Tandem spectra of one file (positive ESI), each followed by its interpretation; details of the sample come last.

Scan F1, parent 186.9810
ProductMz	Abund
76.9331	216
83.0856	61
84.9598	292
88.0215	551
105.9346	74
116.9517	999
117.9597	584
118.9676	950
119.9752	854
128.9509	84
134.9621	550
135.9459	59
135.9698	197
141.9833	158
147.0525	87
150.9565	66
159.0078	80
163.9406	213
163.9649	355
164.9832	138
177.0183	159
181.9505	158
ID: Reads as inorganic or metal-containing ion. Retention time: 535 s.

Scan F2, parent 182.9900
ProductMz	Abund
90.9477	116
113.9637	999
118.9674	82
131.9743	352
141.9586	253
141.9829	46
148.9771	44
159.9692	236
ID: Reads as inorganic or metal-containing ion. Retention time: 544 s.

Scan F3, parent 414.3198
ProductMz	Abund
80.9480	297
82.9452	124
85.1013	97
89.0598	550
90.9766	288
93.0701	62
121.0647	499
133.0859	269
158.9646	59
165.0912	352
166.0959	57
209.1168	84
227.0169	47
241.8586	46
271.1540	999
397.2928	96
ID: C23H44NO5+; most likely C23H40O5 as [M+NH4]+. No structure assigned. Retention time: 545 s.
Peak assignments: m/z 85.1013 C6H13+ | m/z 93.0701 C7H9+ | m/z 121.0647 C8H9O+ | m/z 165.0912 C10H13O2+ | m/z 209.1168 C12H17O3+ | m/z 271.1540 C14H23O5+ | m/z 397.2928 C23H41O5+ (NH3 lost)
Possible structures for C23H40O5 [M+NH4]+ (probability): CCCCCCC(C)(C)c1ccc(OCCOCCOCCOCCO)cc1, p=0.30 | not listed, p=0.70

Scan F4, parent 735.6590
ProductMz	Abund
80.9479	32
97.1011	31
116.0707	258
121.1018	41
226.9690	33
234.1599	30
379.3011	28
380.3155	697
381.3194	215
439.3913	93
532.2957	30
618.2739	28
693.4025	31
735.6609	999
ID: No formula scored well. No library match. Retention time: 549 s.

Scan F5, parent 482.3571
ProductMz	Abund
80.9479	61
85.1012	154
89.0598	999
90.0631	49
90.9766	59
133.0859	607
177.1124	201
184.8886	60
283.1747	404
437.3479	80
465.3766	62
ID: No formula scored well. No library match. Retention time: 555 s.

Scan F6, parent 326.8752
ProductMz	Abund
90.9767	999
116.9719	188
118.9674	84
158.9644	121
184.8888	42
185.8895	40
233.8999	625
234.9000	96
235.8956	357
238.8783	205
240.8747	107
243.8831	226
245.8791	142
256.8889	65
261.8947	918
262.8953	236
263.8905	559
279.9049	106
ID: Reads as inorganic or metal-containing ion. Retention time: 570 s.

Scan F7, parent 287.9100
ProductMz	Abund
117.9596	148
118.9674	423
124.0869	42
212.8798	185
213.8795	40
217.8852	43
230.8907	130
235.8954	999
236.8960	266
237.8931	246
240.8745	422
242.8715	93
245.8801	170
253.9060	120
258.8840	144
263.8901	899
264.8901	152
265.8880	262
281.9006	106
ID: Reads as inorganic or metal-containing ion. Retention time: 584 s.

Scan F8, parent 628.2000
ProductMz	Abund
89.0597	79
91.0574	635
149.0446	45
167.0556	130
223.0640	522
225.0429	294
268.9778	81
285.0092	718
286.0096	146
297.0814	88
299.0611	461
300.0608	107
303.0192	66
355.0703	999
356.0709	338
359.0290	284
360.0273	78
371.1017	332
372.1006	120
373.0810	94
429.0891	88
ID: Reads as siloxane background ion. Retention time: 584 s.

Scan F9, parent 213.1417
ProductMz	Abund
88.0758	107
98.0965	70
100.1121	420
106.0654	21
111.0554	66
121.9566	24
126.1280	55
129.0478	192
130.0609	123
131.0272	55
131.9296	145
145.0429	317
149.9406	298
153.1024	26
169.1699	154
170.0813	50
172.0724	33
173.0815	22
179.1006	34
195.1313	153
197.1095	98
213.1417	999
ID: Neutral losses: H2O to 195.1313. No formula scored well. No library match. Retention time: 584 s.

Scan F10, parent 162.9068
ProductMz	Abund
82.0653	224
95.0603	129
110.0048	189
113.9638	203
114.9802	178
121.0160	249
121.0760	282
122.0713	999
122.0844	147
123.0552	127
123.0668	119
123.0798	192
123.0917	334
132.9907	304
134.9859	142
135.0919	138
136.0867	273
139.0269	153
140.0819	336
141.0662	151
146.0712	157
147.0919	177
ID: No formula scored well. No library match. Retention time: 585 s.

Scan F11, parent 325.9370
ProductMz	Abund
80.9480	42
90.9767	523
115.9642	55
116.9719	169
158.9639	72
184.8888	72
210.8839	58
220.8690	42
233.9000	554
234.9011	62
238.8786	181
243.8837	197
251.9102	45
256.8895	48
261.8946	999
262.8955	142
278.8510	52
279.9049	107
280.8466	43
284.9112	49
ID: Reads as inorganic or metal-containing ion. Retention time: 586 s.

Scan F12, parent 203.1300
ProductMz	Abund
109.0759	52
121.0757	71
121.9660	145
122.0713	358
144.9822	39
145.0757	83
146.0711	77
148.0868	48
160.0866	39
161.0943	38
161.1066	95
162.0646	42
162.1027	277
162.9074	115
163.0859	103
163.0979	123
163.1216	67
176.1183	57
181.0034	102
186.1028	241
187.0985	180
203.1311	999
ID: Neutral losses: NH3 to 186.1028, HCN to 176.1183. Formula candidates: C11H15N4+, score 0.76. Top candidate: [M+H]+ of C11H14N4. Assuming C11H15N4+: fragments: 187.0985 C10H11N4+, 186.1028 C11H12N3+, 176.1183 C10H14N3+, 163.0979 C8H11N4+, 162.1027 C9H12N3+, 161.1066 C10H13N2+, 160.0866 C9H10N3+, 148.0868 C8H10N3+, 146.0711 C8H8N3+, 145.0757 C9H9N2+, 122.0713 C6H8N3+, 121.0757 C7H9N2+, 109.0759 C6H9N2+. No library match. Retention time: 589 s.

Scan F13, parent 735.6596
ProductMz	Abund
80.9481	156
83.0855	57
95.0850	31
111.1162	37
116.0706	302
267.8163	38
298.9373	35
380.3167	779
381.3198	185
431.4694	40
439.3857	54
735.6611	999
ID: No formula scored well. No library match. Retention time: 593 s.

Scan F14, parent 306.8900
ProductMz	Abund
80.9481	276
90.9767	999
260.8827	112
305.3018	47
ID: Reads as inorganic or metal-containing ion. Retention time: 594 s.

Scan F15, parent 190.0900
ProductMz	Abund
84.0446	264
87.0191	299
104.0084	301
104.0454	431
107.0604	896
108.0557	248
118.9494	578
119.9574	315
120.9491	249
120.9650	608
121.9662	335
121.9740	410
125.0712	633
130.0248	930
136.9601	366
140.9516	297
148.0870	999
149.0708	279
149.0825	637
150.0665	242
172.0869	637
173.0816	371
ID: No formula scored well. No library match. Retention time: 595 s.

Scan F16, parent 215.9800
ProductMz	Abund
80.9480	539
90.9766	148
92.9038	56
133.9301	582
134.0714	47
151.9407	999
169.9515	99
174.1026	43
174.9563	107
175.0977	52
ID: Reads as inorganic or metal-containing ion. Retention time: 595 s.

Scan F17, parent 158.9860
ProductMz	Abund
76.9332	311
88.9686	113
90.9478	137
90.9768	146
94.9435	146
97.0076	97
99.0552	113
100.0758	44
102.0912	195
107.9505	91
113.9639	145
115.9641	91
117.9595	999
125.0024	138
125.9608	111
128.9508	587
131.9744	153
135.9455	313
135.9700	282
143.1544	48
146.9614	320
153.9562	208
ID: Reads as inorganic or metal-containing ion. Retention time: 598 s.

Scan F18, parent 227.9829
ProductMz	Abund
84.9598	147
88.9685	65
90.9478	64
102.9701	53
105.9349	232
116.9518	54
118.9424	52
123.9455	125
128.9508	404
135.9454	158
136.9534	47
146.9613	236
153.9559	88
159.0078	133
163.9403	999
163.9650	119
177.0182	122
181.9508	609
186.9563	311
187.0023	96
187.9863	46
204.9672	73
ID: Reads as inorganic or metal-containing ion. Retention time: 612 s.

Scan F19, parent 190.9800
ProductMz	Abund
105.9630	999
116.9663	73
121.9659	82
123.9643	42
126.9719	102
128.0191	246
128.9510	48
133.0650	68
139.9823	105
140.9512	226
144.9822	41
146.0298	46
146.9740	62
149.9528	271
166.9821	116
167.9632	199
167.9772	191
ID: Reads as inorganic or metal-containing ion. Retention time: 613 s.

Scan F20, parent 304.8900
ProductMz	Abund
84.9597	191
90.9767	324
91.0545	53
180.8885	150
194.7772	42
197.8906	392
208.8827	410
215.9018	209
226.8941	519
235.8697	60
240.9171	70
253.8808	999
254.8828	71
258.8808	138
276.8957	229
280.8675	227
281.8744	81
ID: Reads as inorganic or metal-containing ion. Retention time: 614 s.

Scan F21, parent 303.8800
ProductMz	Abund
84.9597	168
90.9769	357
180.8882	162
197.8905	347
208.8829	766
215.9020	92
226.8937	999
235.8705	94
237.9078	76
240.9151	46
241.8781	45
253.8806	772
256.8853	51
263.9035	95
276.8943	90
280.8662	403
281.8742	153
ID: Reads as inorganic or metal-containing ion. Retention time: 627 s.

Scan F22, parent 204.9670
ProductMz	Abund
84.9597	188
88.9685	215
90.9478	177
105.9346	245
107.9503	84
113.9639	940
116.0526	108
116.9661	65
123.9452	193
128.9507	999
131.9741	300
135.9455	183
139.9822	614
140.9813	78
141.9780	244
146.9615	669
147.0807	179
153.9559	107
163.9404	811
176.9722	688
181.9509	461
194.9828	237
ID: Reads as inorganic or metal-containing ion. Retention time: 628 s.

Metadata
Mass spectrometer: Q Exactive
Run type: blank
Title: ONR MouseStudy
